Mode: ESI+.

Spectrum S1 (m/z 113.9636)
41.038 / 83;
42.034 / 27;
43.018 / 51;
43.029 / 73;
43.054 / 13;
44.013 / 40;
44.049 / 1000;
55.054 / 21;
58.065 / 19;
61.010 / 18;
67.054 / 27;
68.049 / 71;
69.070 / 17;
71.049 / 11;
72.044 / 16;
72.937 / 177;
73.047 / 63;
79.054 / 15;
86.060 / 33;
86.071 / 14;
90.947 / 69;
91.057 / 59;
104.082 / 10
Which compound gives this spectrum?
Unassigned. The spectrum may be mixed. tR 78 s. Energy setting: 35.

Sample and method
Sample origin: Homo sapiens
Acquired on: Thermo Orbitrap Fusion Lumos Tribrid
Material: bone marrow serum
Time: day 28 after CAR T infusion
Treatment: CD19 CAR T cell therapy
Method: reversed-phase positive
Clinical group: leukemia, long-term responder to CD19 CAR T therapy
This injection: outcome: Long-term responders
Data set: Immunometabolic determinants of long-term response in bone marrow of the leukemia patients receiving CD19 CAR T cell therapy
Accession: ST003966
